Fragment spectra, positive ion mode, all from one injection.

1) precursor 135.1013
strong (>30%): 73.0647 [C4H9O+ (*CCOCC)]
medium (5-30%): 89.0595 [C4H9O2+ (C2H6O lost)]
weak (<5%): 59.0492 74.0679 117.0903 118.0319
Annotation: [M+H]+ of C6H14O3, probably 2-(2-Ethoxyethoxy)ethanol, CCOCCOCCO. Likely class: Organooxygen compounds. Retention time: 9.2 min.
Possible structures for C6H14O3 [M+H]+ (probability): 2-(2-Ethoxyethoxy)ethanol, CCOCCOCCO, p=0.80; not listed, p=0.20

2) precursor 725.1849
strong (>30%): 123.0440 [C7H7O2+] 163.0385 [C9H7O3+] 231.0654 [C13H11O4+] 241.0488 [C14H9O4+] 271.0600 [C15H11O5+] 283.0600 [C16H11O5+] 403.0811 [C23H15O7+]
medium (5-30%): 135.0441 [C8H7O2+] 139.0389 [C7H7O3+] 151.0389 [C8H7O3+] 153.0185 [C7H5O4+] 165.0544 [C9H9O3+] 253.0509 255.0645 [C15H11O4+] 259.0609 [C14H11O5+] 273.0768 295.0598 [C17H11O5+] 311.0563 375.0858 [C22H15O6+] 385.0713 [C23H13O6+] 393.0975 [C22H17O7+] 405.0975 [C23H17O7+] 415.0831
weak (<5%): 111.0437 [C6H7O2+] 299.0537 [C16H11O6+] 307.0636 325.0703 [C18H13O6+] 535.1250 [C28H23O11+]
Annotation: Ion C39H33O14+, likely [M+H]+ of C39H32O14; structure open. Retention time: 9.2 min.

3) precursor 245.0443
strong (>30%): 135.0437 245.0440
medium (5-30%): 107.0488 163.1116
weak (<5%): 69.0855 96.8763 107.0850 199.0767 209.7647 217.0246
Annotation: Ion formula probably C13H9O5+. Retention time: 9.3 min.

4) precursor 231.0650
strong (>30%): 231.0650 [precursor]
medium (5-30%): 213.0543 [C13H9O3+ (H2O lost)]
weak (<5%): 64.0737 120.0084
Annotation: Ion C13H11O4+, likely [M+H]+ of C13H10O4; structure open. Retention time: 9.3 min.
Possible structures for C13H10O4 [M+H]+ (probability): 5-hydroxy-2-phenoxybenzoic acid, O=C(O)c1cc(O)ccc1Oc1ccccc1, p=0.09; 2',4'-dihydroxy-2-biphenylcarboxylic acid, O=C(O)c1ccccc1-c1ccc(O)cc1O, p=0.04; O=C(O)c1ccccc1-c1cccc(O)c1O, p=0.04; not listed, p=0.83

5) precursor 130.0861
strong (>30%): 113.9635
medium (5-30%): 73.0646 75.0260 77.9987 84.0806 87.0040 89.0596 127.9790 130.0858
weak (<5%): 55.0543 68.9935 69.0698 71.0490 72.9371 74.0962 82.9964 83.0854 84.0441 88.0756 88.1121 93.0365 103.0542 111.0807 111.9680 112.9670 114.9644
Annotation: Ion C6H12NO2+, likely [M+H]+ of C6H11NO2; structure open. Much of the strong signal is not assigned to this ion. Retention time: 9.3 min.

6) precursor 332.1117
strong (>30%): 255.0646 [C15H11O4+ (C2H7NO2 lost)]
medium (5-30%): 98.9842 123.0441 [C7H7O2+] 137.0596 [C8H9O2+] 149.0595 [C9H9O2+] 167.0704 [C9H11O3+] 256.0687
weak (<5%): 80.0871 90.0547 [C3H8NO2+] 220.1484
Annotation: Ion formula probably C17H18NO6+. Another ion of the same compound would help confirm this. Retention time: 9.4 min.

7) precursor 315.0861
strong (>30%): 153.0182 [C7H5O4+] 255.0648 [C15H11O4+ (*C1C(=O)c2c(O)cc(O)cc2OC1c1ccccc1)]
medium (5-30%): 91.0540 [C7H7+ benzyl/tropylium] 92.0575 123.0443 [C7H7O2+] 149.0592 [C9H9O2+] 256.0690
weak (<5%): 149.0232 150.0268 163.0392 [C9H7O3+] 297.0396
Annotation: [M+H]+ of C17H14O6, probably CC(=O)OC1C(=O)c2c(O)cc(O)cc2OC1c1ccccc1. Retention time: 9.4 min.
Possible structures for C17H14O6 [M+H]+ (probability): CC(=O)OC1C(=O)c2c(O)cc(O)cc2OC1c1ccccc1, p=0.84; not listed, p=0.16

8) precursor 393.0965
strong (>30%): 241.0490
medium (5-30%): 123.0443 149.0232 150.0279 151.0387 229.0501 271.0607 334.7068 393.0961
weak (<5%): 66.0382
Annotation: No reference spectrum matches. Tentative formulas, best first: C22H17O7+ (score 0.82, explains 78%); C20H19F2O4S+ (score 0.12, explains 86%). Under C22H17O7+: fragments: 271.0607 C15H11O5+, 241.0490 C14H9O4+, 229.0501 C13H9O4+, 151.0387 C8H7O3+, 149.0232 C8H5O3+, 123.0443 C7H7O2+. Retention time: 9.5 min.

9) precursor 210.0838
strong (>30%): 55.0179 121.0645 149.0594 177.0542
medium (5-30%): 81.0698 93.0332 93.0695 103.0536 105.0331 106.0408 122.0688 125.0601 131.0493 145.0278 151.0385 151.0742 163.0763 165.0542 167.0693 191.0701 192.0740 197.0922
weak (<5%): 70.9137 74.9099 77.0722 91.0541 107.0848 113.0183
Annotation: [M+H]+ of C11H12O4, probably Sinapaldehyde, COc1cc(C=CC=O)cc(OC)c1O. The selected precursor is its M+1 isotope peak. Retention time: 9.5 min.

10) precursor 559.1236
strong (>30%): 123.0437 [C7H7O2+] 153.0180 [C7H5O4+] 245.0440 [C13H9O5+] 407.0761 [C22H15O8+]
medium (5-30%): 53.9161 126.1265 137.0229 [C7H5O3+] 229.1685 231.0660 239.0365 287.0544 [C15H11O6+] 297.0385 [C16H9O6+] 299.0540 [C16H11O6+] 313.7714 419.0762 [C23H15O8+] 445.7708
weak (<5%): 53.9095
Annotation: Ion C30H23O11+, likely [M+H]+ of C30H22O11; structure open. Retention time: 9.5 min.
Possible structures (probability): O=C1CC(c2ccc(O)c(O)c2)Oc2c1c(O)cc(O)c2C1C(=O)c2c(O)cc(O)cc2OC1c1ccc(O)cc1 as [M+H]+, p=0.35; O=c1c(-c2c(O)cc3c(c2O)CC(O)C(c2ccc(O)c(O)c2)O3)c(-c2ccc(O)cc2)oc2cc(O)cc(O)c12 as [M+H]+, p=0.09; O=C1C=C2c3c(cc(O)c4c3OC(c3ccc(O)c(O)c3)C(O)C4)OC23CC1(O)OC1Cc2c(O)cc(O)cc2OC13 as [M+H-H2O]+, p=0.05; not listed, p=0.51

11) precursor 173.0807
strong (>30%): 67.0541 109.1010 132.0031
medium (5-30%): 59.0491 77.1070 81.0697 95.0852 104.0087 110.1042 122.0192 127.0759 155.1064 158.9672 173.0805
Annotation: Ion formula probably C8H13O4+. May be an in-source fragment. Retention time: 9.6 min.

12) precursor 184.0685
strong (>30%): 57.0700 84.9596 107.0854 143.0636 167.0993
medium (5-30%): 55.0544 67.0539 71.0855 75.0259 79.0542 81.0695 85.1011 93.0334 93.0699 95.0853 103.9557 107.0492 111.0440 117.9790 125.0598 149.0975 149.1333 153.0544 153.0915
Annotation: Ion formula probably C9H11O4+. The selected precursor is its M+1 isotope peak. Retention time: 9.6 min.

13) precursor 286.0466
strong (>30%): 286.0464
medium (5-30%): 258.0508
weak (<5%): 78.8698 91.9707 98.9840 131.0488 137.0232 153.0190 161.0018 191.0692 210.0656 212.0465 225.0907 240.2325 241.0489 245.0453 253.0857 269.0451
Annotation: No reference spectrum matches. Formula: undetermined. Precursor loses CO to 258.0508, C2H2O3 to 212.0465. Retention time: 9.7 min.

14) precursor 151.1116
strong (>30%): 73.0647 [C4H9O+ (C6H6 lost)] 109.0647 [C7H9O+ (C3H6 lost)]
medium (5-30%): 89.0596 91.0543 [C7H7+ (C3H8O lost)] 110.0679 115.9640 117.0905 135.1013
weak (<5%): 77.9984 78.9986 81.0696 88.0041 93.0695 107.0854 113.9634 133.1011 151.1115 [precursor]
Annotation: Ion formula C10H15O+; adduct and structure open. A better scan would help confirm this. Retention time: 9.8 min.

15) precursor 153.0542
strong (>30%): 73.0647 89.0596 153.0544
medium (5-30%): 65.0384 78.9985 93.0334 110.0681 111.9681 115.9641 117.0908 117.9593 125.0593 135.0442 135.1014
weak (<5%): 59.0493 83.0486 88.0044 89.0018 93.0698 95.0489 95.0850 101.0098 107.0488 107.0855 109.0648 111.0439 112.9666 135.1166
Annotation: Ion formula C8H9O3+; adduct and structure open. Retention time: 9.8 min.

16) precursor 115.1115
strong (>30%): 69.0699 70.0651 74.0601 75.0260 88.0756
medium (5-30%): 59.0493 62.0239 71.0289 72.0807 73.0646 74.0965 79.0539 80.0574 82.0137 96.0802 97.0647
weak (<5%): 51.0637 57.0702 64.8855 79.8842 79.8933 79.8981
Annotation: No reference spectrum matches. Formula: undetermined. Precursor loses C3H6 to 73.0646, C2H6O to 69.0699, C4H8 to 59.0493. By mass alone: 74.0965 C4H12N+, 73.0646 C4H9O+, 72.0807 C4H10N+, 70.0651 C4H8N+, 69.0699 C5H9+, 59.0493 C3H7O+. Retention time: 9.8 min.

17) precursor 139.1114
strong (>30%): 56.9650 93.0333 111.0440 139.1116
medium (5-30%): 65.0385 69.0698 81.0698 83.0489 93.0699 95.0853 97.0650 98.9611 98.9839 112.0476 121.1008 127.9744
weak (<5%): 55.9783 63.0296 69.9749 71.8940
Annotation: Ion formula C9H15O+; adduct and structure open. Retention time: 9.8 min.

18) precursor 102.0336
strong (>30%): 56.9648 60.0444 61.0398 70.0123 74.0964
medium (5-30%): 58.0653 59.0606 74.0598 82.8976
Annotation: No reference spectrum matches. Formula: undetermined. Retention time: 9.8 min.

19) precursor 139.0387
strong (>30%): 56.9651 65.0385 [C5H5+ (C2H2O3 lost)] 83.0490 [C5H7O+ (C2O2 lost)] 93.0333 [C6H5O+ (CH2O2 lost)] 93.0697 111.0440 [C6H7O2+ (CO lost)] 139.0388 [precursor]
medium (5-30%): 55.0544 [C4H7+ (C3O3 lost)] 69.0336 [C4H5O+ (C3H2O2 lost)] 69.0697 79.0540 81.0696 95.0856 97.0647 98.9614 98.9841 113.9637 121.0283 [C7H5O2+ (H2O lost)] 121.1009
weak (<5%): 68.0202
Annotation: Tentatively 3,4-Dihydroxybenzaldehyde, O=Cc1ccc(O)c(O)c1 (C7H6O3, [M+H]+). Retention time: 9.8 min.
Possible structures for C7H6O3 [M+H]+ (probability): 3,4-Dihydroxybenzaldehyde, O=Cc1ccc(O)c(O)c1, p=0.59; 2,3-Dihydroxybenzaldehyde, O=Cc1cccc(O)c1O, p=0.06; 2,5-Dihydroxybenzaldehyde, O=Cc1cc(O)ccc1O, p=0.04; not listed, p=0.31

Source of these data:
The study covers: Aspergillaceae sp., Meruliaceae sp.
MS platform: Q Exactive Plus
Study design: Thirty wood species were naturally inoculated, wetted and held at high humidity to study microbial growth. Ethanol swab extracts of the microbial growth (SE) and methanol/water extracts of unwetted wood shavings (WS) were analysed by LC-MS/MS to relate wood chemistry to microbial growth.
Material: unwetted wood shavings
Extract: 50/50 methanol/water
Dataset: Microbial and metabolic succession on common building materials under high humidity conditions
